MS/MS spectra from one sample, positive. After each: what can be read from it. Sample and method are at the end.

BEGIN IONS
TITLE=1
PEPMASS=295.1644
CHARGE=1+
69.0702 52 C5H9+
84.0445 154 C4H6NO+
86.0965 999 C5H12N+
87.0998 27
102.0550 35
120.0808 351 C8H10N+
136.0758 46 C8H10NO+
165.0546 28
166.0864 294 C9H12NO2+
180.0881 95
182.0813 63 C9H12NO3+
186.0914 27
231.1129 190 C13H15N2O2+
277.1180 115
END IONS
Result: Tentatively H-Leu-Tyr-OH, CC(C)CC(N)C(=O)NC(Cc1ccc(O)cc1)C(=O)O or a related isomer (C15H22N2O4, [M+H]+). Estimated probability 0.55. Elutes at 54 s.
Ranked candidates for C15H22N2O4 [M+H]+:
  H-Leu-Tyr-OH, CC(C)CC(N)C(=O)NC(Cc1ccc(O)cc1)C(=O)O, p=0.55
  Ile-Tyr, CCC(C)C(N)C(=O)NC(Cc1ccc(O)cc1)C(=O)O, p=0.11
  none of these, p=0.34

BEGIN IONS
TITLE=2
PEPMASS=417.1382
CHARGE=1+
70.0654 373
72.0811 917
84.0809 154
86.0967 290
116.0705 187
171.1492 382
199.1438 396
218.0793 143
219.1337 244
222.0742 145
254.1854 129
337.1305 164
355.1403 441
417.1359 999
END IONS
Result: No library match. No formula scored well. Small ions: 171.1492 C9H19N2O+, 116.0705 C5H10NO2+, 86.0967 C5H12N+, 84.0809 C5H10N+, 72.0811 C4H10N+, 70.0654 C4H8N+. Often a marker: 86.0967 (leucine or isoleucine immonium), 84.0809 (lysine or pipecolate immonium), 70.0654 (proline immonium); isomers are possible. Elutes at 60 s.

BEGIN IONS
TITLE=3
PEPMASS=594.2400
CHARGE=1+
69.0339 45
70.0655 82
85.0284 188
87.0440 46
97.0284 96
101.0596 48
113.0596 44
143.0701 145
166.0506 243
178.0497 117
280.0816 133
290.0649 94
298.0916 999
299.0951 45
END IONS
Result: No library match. Candidate ion formulas, none certain: C25H40NO15+ (92% of fragment height); C26H44NO10S2+ (92% of fragment height). Assuming C25H40NO15+: fragments: 298.0916 C13H16NO7+, 290.0649 C14H12NO6+, 280.0816 C13H14NO6+, 178.0497 C9H8NO3+, 166.0506 C8H8NO3+, 143.0701 C7H11O3+, 113.0596 C6H9O2+, 101.0596 C5H9O2+, 97.0284 C5H5O2+, 87.0440 C4H7O2+, 85.0284 C4H5O2+, 69.0339 C4H5O+. Elutes at 64 s.

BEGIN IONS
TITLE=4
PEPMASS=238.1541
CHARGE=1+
70.0654 145 C4H8N+
72.0810 426 C4H10N+
84.0808 223 C5H10N+
86.0965 308 C5H12N+
89.0600 116
101.0420 150
120.0807 589 C8H10N+
125.0709 138 C6H9N2O+
129.1023 97 C6H13N2O+
137.1074 97 C8H13N2+
179.1177 132 C10H15N2O+
196.1444 999 C10H18N3O+
220.0948 89
238.1570 262 precursor
END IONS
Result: C12H20N3O2+; most likely C12H19N3O2 as [M+H]+. No structure assigned. Estimated probability 0.76. Elutes at 65 s.

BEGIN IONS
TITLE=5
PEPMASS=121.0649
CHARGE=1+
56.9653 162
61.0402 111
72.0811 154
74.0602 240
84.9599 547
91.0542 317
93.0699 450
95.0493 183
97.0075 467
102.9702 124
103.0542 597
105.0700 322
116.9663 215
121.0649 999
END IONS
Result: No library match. No formula scored well. Mass differences fit H2O to 103.0542, CO to 93.0699, CH2O to 91.0542. Small ions: 105.0700 C8H9+, 103.0542 C8H7+, 95.0493 C6H7O+, 93.0699 C7H9+, 91.0542 C7H7+, 72.0811 C4H10N+. Often a marker: 91.0542 (benzyl or tropylium); isomers are possible. Elutes at 56 s.

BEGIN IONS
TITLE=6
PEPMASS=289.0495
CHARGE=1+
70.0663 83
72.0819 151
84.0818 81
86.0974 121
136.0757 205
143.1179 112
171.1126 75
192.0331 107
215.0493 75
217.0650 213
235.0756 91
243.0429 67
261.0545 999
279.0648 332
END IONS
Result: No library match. No formula scored well. Mass differences fit CO to 261.0545. Small ions: 136.0757 C8H10NO+. Often a marker: 136.0757 (tyrosine immonium); isomers are possible. Elutes at 51 s.

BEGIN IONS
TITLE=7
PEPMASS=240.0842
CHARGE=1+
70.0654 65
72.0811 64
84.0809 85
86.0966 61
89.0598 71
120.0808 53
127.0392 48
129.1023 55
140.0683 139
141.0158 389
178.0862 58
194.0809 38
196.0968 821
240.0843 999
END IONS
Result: Composition C9H15NNaO5+; not identified further. A better scan would help confirm this. Elutes at 58 s.

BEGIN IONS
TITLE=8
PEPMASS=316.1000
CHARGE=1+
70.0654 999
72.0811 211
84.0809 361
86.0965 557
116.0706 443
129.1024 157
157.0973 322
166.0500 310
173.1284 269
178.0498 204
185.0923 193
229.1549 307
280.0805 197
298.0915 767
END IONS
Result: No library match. No formula scored well. Small ions: 157.0973 C7H13N2O2+, 129.1024 C6H13N2O+, 116.0706 C5H10NO2+, 86.0965 C5H12N+, 84.0809 C5H10N+, 72.0811 C4H10N+, 70.0654 C4H8N+. Often a marker: 86.0965 (leucine or isoleucine immonium), 84.0809 (lysine or pipecolate immonium), 70.0654 (proline immonium); isomers are possible. Elutes at 54 s.

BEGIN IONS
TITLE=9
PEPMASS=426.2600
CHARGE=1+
70.0654 299 C4H8N+
72.0811 999 C4H10N+
81.0336 92 C5H5O+
86.0966 152 C5H12N+
111.0440 140 C6H7O2+
116.0707 112 C5H10NO2+
120.0807 119 C8H10N+
196.0602 224 C9H10NO4+
196.0969 115 C10H14NO3+
208.0607 257 C10H10NO4+
231.1707 474 C11H23N2O3+
331.0944 103
389.1717 232
390.1747 203
END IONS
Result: Tentative composition C21H36N3O6+. Another ion of the same compound would help confirm this. Estimated probability 0.52. Elutes at 59 s.

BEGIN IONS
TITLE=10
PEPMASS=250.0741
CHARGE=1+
56.0500 385 C3H6N+
61.0111 228 C2H5S+
84.0808 57 C5H10N+
86.0965 96 C5H12N+
101.0233 412 C4H5O3+ (*C(=O)CCC(=O)O)
104.0529 999 C4H10NS+
133.0318 318 C5H9O2S+ (*C(CCSC)C(=O)O)
138.0548 111 C7H8NO2+
150.0584 286 C5H12NO2S+ (*NC(CCSC)C(=O)O)
156.0656 99 C7H10NO3+
184.0606 305 C8H10NO4+
202.0710 142 C8H12NO5+
204.0691 194 C8H14NO3S+
232.0636 59 C9H14NO4S+
END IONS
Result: [M+H]+ of C9H15NO5S, probably N-succinyl methionine, CSCCC(NC(=O)CCC(=O)O)C(=O)O. Likely class: Carboxylic acids and derivatives. Estimated probability 0.76. Elutes at 59 s.
Ranked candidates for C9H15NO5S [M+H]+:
  N-succinyl methionine, CSCCC(NC(=O)CCC(=O)O)C(=O)O, p=0.76
  none of these, p=0.24

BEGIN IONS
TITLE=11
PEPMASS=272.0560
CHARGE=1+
70.0654 507 C4H8N+
72.0811 772 C4H10N+
84.0443 127 C4H6NO+
84.0810 446 C5H10N+
86.0965 521 C5H12N+
116.0708 258 C5H10NO2+
120.0808 137 C8H10N+
129.1022 388
141.0158 311 C4H6NaO4+
168.1021 223 C9H14NO2+
172.0405 224 C5H11NNaO2S+
192.9109 136
248.8990 117
272.0559 999 precursor
END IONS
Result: [M+Na]+ of C9H15NO5S, probably N-succinyl methionine, CSCCC(NC(=O)CCC(=O)O)C(=O)O. Likely class: Carboxylic acids and derivatives. Another ion of the same compound would help confirm this. Estimated probability 0.71. Elutes at 60 s.

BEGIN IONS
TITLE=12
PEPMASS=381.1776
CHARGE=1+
70.0654 320 C4H8N+
72.0810 733 C4H10N+
74.0602 556 C3H8NO+
84.0808 387 C5H10N+
86.0966 316 C5H12N+
87.0554 212 C3H7N2O+
120.0807 999 C8H10N+
143.0817 283 C6H11N2O2+
166.0862 198 C9H12NO2+
171.0762 414 C7H11N2O3+
188.1030 472 C7H14N3O3+
216.0979 464 C8H14N3O4+
235.1086 422 C12H15N2O3+
363.1628 205
END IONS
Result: [M+H]+ of C17H24N4O6; probably Asn-Thr-Phe, CC(O)C(NC(=O)C(N)CC(N)=O)C(=O)NC(Cc1ccccc1)C(=O)O or a near isomer. Estimated probability 0.71. Elutes at 63 s.
Ranked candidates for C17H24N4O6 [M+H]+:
  Asn-Thr-Phe, CC(O)C(NC(=O)C(N)CC(N)=O)C(=O)NC(Cc1ccccc1)C(=O)O, p=0.71
  none of these, p=0.29

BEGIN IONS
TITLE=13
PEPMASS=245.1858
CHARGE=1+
60.0812 115 C3H10N+
72.0811 106 C4H10N+
74.0239 63 C2H4NO2+
84.0810 92 C5H10N+
86.0965 212 C5H12N+
114.0663 97
129.1024 59 C6H13N2O+
130.0653 68 C9H8N+
144.0809 410
154.0863 132
170.0600 136
199.1805 113 C11H23N2O+
203.0816 73
245.1859 999 precursor
END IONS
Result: Tentative composition C12H25N2O3+. Likely class: Carboxylic acids and derivatives. Estimated probability 0.50. Elutes at 58 s.

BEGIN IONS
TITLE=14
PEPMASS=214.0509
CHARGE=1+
70.0654 652 C4H8N+
72.0812 430 C4H10N+
84.0810 441 C5H10N+
84.9598 243
86.0966 663 C5H12N+
88.0757 117 C4H10NO+
100.0759 111 C5H10NO+
114.0916 106 C6H12NO+
116.0707 293 C5H10NO2+
154.0322 270 C7H8NOS+
165.1026 123
176.9390 242
196.0972 111
214.0516 999 precursor
END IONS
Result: [M+Na]+ of C7H13NO3S, probably N-acetyl-dl-methionine, CSCCC(NC(C)=O)C(=O)O. Another ion of the same compound would help confirm this. Estimated probability 0.84. Elutes at 55 s.

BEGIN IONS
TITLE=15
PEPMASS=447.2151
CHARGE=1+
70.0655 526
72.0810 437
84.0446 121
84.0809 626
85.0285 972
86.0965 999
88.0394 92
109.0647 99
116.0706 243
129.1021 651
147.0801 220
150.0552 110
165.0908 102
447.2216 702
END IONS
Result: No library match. Candidate ion formulas, none certain: C20H35N2O7S+ (94% of fragment height). Small ions: 129.1021 C6H13N2O+, 116.0706 C5H10NO2+, 109.0647 C7H9O+, 88.0394 C3H6NO2+, 86.0965 C5H12N+, 85.0285 C4H5O2+, 84.0809 C5H10N+, 84.0446 C4H6NO+, 72.0810 C4H10N+, 70.0655 C4H8N+. Often a marker: 86.0965 (leucine or isoleucine immonium), 84.0809 (lysine or pipecolate immonium), 70.0655 (proline immonium); isomers are possible. Elutes at 64 s.

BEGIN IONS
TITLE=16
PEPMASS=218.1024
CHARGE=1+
55.0183 28
55.0547 40 C4H7+
72.0810 999 C4H10N+ valine immonium
73.0286 51 C3H5O2+
86.0965 158 C5H12N+
100.0393 170 C4H6NO2+
101.0234 409 C4H5O3+ (*C(=O)CCC(=O)O)
118.0862 205 C5H12NO2+ (*NC(C(=O)O)C(C)C)
154.0863 500 C8H12NO2+
154.1222 68
172.0969 323 C8H14NO3+
172.1331 70
200.0917 157 C9H14NO4+
201.0657 22
END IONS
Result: [M+H]+ of C9H15NO5, probably 2-(3-carboxypropanoylamino)-3-methylbutanoic acid, CC(C)C(NC(=O)CCC(=O)O)C(=O)O. Estimated probability 0.72. Elutes at 58 s.
Ranked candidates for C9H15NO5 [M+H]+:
  2-(3-carboxypropanoylamino)-3-methylbutanoic acid, CC(C)C(NC(=O)CCC(=O)O)C(=O)O, p=0.72
  none of these, p=0.28

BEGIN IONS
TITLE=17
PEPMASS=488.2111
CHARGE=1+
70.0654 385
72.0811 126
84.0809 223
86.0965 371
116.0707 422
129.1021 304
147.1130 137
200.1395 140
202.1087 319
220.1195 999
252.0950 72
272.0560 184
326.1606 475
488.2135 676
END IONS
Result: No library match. No formula scored well. Small ions: 147.1130 C6H15N2O2+, 129.1021 C6H13N2O+, 116.0707 C5H10NO2+, 86.0965 C5H12N+, 84.0809 C5H10N+, 72.0811 C4H10N+, 70.0654 C4H8N+. Often a marker: 86.0965 (leucine or isoleucine immonium), 84.0809 (lysine or pipecolate immonium), 70.0654 (proline immonium); isomers are possible. Elutes at 59 s.

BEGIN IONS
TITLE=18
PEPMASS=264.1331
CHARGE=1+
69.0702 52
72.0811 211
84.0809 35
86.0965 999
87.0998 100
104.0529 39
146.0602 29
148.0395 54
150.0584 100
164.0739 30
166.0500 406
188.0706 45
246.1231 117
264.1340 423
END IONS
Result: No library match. Candidate ion formulas, none certain: C13H18N3O3+ (74% of fragment height). Top candidate: [M+H]+ of C13H17N3O3. Assuming C13H18N3O3+: fragments: 246.1231 C13H16N3O2+, 188.0706 C11H10NO2+, 166.0500 C8H8NO3+, 148.0395 C8H6NO2+, 86.0965 C5H12N+, 72.0811 C4H10N+, 69.0702 C5H9+. Mass differences fit H2O to 246.1231. Elutes at 53 s.

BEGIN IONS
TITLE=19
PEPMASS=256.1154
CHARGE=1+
70.0655 143 C4H8N+
72.0809 70 C4H10N+
84.0808 314 C5H10N+
86.0964 205 C5H12N+
110.0715 110
112.0371 121 C3H7NNaO2+
120.0805 66 C8H10N+
126.0547 73 C6H8NO2+
130.0861 83 C6H12NO2+
167.0682 123 C7H12NaO3+
232.9278 116
238.1050 127 C10H17NNaO4+
250.9387 76
256.1152 999 precursor
END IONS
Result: C10H19NNaO5+; most likely C10H19NO5 as [M+Na]+. No structure assigned. Another ion of the same compound would help confirm this. Estimated probability 0.89. Elutes at 62 s.

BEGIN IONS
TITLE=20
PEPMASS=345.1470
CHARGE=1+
70.0655 78 C4H8N+
72.0811 178 C4H10N+
84.0810 53 C5H10N+
86.0965 137 C5H12N+
90.0550 38
91.0541 32
114.0914 45 C6H12NO+
116.0705 29
119.0494 53 C8H7O+
129.1021 28
136.0758 999 C8H10NO+
137.0792 41
182.0815 52 C9H12NO3+
205.0821 42 C7H13N2O5+
END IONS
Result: C15H25N2O5S+; most likely C15H24N2O5S as [M+H]+. No structure assigned. A better scan would help confirm this. Estimated probability 0.71. Elutes at 55 s.

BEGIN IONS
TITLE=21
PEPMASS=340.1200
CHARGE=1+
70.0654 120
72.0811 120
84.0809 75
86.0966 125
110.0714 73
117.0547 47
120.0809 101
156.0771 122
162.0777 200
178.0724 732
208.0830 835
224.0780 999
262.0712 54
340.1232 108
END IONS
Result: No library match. No formula scored well. Small ions: 162.0777 C7H8N5+, 120.0809 C8H10N+, 110.0714 C5H8N3+, 86.0966 C5H12N+, 84.0809 C5H10N+, 72.0811 C4H10N+, 70.0654 C4H8N+. Elutes at 56 s.

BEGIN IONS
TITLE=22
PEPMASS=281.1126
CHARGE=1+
70.0291 312 C3H4NO+
74.0239 96 C2H4NO2+
84.0809 28
88.0393 46 C3H6NO2+
120.0808 999 C8H10N+
121.0841 44
130.0650 28
136.0618 36
162.0414 27
166.0863 395 C9H12NO2+
189.1022 44 C11H13N2O+
218.0814 34
235.1077 336 C12H15N2O3+
281.1131 103 precursor
END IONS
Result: [M+H]+ of C13H16N2O5; best candidate, uncertain: beta-aspartyl-phenylalanine, NC(CC(=O)NC(Cc1ccccc1)C(=O)O)C(=O)O. Estimated probability 0.62. Elutes at 52 s.
Ranked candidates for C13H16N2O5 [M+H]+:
  beta-aspartyl-phenylalanine, NC(CC(=O)NC(Cc1ccccc1)C(=O)O)C(=O)O, p=0.62
  Asp-Phe, NC(CC(=O)O)C(=O)NC(Cc1ccccc1)C(=O)O, p=0.05
  none of these, p=0.33

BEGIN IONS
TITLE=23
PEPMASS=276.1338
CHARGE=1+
84.0445 67 C4H6NO+
84.0809 54 C5H10N+
85.0285 132 C4H5O2+
88.0393 96 C3H6NO2+
120.0808 174 C8H10N+
130.0652 216 C9H8N+
132.0808 276 C9H10N+
144.0808 531 C10H10N+
159.0918 999 C10H11N2+
160.0953 47
166.0863 125 C9H12NO2+
170.0601 262 C11H8NO+
231.1130 53 C13H15N2O2+
259.1075 647 C14H15N2O3+
END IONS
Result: [M+H]+ of C14H17N3O3; probably tryptophylalanine, CC(NC(=O)C(N)Cc1c[nH]c2ccccc12)C(=O)O or a near isomer. Estimated probability 0.74. Elutes at 58 s.
Ranked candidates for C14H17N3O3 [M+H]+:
  tryptophylalanine, CC(NC(=O)C(N)Cc1c[nH]c2ccccc12)C(=O)O, p=0.74
  none of these, p=0.26

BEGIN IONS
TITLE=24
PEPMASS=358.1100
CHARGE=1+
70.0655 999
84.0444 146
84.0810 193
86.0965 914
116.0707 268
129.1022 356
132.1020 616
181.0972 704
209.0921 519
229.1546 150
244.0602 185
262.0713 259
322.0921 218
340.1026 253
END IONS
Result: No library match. No formula scored well. Small ions: 132.1020 C6H14NO2+, 129.1022 C6H13N2O+, 116.0707 C5H10NO2+, 86.0965 C5H12N+, 84.0810 C5H10N+, 84.0444 C4H6NO+, 70.0655 C4H8N+. Often a marker: 86.0965 (leucine or isoleucine immonium), 84.0810 (lysine or pipecolate immonium), 70.0655 (proline immonium); isomers are possible. Elutes at 55 s.

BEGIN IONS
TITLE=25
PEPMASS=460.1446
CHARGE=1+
70.0654 206 C4H8N+
72.0811 496 C4H10N+
81.0336 162 C5H5O+
86.0966 579 C5H12N+
97.0284 222 C5H5O2+
116.0707 999 C5H10NO2+
127.0390 257 C6H7O3+
129.1023 162
154.0501 152 C7H8NO3+
229.1549 686
231.1706 219
232.0607 311 C12H10NO4+
262.0708 215 C13H12NO5+
280.0813 745 C13H14NO6+
END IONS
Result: Tentative composition C19H26NO12+. Estimated probability 0.82. Elutes at 56 s.
Ranked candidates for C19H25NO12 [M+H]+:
  O=C1OC2C(O)C(O)C(COC3OC(CO)C(O)C(O)C3O)OC2N1c1ccccc1O, p=0.39
  none of these, p=0.61

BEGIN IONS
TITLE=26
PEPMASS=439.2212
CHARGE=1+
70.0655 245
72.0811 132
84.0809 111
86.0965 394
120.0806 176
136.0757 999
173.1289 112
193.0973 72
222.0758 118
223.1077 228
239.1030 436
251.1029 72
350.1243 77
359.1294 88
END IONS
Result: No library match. No formula scored well. Small ions: 173.1289 C8H17N2O2+, 136.0757 C8H10NO+, 120.0806 C8H10N+, 86.0965 C5H12N+, 84.0809 C5H10N+, 72.0811 C4H10N+, 70.0655 C4H8N+. Often a marker: 136.0757 (tyrosine immonium), 120.0806 (phenylalanine immonium), 86.0965 (leucine or isoleucine immonium); isomers are possible. Elutes at 57 s.

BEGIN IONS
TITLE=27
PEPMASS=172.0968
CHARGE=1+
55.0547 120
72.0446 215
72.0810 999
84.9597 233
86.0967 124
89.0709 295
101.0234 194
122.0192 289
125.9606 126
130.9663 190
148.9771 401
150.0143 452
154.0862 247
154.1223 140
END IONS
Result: Composition C8H14NO3+; not identified further. A better scan would help confirm this. Elutes at 61 s.

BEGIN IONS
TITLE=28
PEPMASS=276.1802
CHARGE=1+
60.0812 145 C3H10N+
69.0703 92 C5H9+
70.0654 87 C4H8N+
72.0810 99 C4H10N+
84.0445 120 C4H6NO+
84.0810 119 C5H10N+
85.0285 999 C4H5O2+
86.0965 87 C5H12N+
103.0389 94 C4H7O3+
120.0808 391 C8H10N+
145.0495 121 C6H9O4+
166.0864 429
231.1127 97
276.1804 787 precursor
END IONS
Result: Tentatively the lipid CAR 6:0;O (C13H25NO5, [M+H]+). Estimated probability 0.64. Elutes at 53 s.

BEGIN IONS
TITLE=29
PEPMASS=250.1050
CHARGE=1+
70.0654 90 C4H8N+
72.0811 92 C4H10N+
84.0809 116 C5H10N+
86.0965 311 C5H12N+
120.0806 48 C8H10N+
129.1023 64
137.0599 84 C8H9O2+
138.0527 71 C5H9NNaO2+
147.0440 59 C9H7O2+
154.0838 49 C6H13NNaO2+
175.1190 59
222.1107 32 C10H17NNaO3+
231.0762 37
250.1051 999 precursor
END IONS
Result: Tentative composition C11H17NNaO4+. Estimated probability 0.68. Elutes at 52 s.

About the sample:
Sample origin: Homo sapiens
Instrument: Q Exactive
Preparation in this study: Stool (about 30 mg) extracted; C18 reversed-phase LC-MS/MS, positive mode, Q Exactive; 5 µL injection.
Material: feces
Clinical group: inflammatory bowel disease
Method: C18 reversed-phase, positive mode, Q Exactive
Dataset: SEED - Hyperbaric
Keywords: stool
